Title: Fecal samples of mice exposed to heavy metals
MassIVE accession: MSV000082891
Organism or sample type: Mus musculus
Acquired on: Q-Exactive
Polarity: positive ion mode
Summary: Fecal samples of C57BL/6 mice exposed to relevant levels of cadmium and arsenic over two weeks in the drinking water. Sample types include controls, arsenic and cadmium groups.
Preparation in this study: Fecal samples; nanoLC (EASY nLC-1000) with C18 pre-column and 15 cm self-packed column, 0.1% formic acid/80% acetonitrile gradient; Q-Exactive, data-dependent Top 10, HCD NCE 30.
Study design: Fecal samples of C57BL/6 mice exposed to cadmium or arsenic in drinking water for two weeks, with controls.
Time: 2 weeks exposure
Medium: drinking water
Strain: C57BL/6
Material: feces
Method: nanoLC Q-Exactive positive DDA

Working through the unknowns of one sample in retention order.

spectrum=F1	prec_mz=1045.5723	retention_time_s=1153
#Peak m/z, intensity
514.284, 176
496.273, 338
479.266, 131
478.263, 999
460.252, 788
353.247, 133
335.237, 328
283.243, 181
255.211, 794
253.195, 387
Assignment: Best ion formula, uncertain: C52H89N2O15S2+. Another ion of the same compound would help confirm this. Confidence 0.90.

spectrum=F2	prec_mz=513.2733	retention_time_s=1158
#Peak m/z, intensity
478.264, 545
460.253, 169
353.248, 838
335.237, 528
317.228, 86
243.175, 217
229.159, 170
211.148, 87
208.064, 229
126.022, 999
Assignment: Tentative formulas, best first: C32H37N2O4+, score 0.10.

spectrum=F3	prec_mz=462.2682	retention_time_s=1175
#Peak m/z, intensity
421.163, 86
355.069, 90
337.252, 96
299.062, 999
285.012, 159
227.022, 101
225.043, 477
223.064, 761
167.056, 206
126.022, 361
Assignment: Reads as siloxane background ion. Confidence 0.95.

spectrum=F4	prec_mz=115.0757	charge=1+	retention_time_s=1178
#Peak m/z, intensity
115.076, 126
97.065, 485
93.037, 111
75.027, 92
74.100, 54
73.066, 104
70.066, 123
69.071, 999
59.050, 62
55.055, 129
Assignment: Losses from the precursor: H2O to 97.065, C2H2O to 73.066, CH2O2 to 69.071, C2H4O2 to 55.055. Fragments with one fitting formula: 97.065 C6H9O+, 73.066 C4H9O+, 70.066 C4H8N+, 69.071 C5H9+, 55.055 C4H7+.

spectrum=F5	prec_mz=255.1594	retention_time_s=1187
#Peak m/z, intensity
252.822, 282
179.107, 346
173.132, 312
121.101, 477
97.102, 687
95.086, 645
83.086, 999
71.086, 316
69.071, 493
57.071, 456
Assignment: Best ion formula, uncertain: C14H23O4+. Confidence 0.79.
Chance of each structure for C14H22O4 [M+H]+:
- 0.13 4-methyl-2-octyl-5-oxo-2H-furan-3-carboxylic acid, CCCCCCCCC1OC(=O)C(C)=C1C(=O)O
- 0.04 CC(=O)OC=C(C)C1CCC(C)C1COC(C)=O
- 0.83 none of these

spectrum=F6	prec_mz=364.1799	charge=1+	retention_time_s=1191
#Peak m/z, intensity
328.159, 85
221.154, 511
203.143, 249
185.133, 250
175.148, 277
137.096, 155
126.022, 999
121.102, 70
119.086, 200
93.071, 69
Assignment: Fragment formulas: 221.154 C14H21O2+, 175.148 C13H19+, 126.022 C2H8NO3S+. Tentatively the lipid FA 14:2;O2 amide of taurine (C16H29NO6S, [M+H]+). Confidence 0.65.

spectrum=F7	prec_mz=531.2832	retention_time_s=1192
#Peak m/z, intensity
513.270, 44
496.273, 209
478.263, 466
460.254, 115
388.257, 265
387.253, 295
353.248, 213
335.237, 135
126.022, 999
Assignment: Tentative formulas, best first: C25H44N2O8P+, score 0.64. If right, neutral C25H43N2O8P, [M+H]+.

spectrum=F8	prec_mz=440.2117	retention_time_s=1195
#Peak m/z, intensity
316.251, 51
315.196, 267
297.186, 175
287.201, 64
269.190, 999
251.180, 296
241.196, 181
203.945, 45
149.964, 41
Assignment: Best ion formula, uncertain: C22H34NO6S+. Likely class: Prenol lipids. Confidence 0.75.
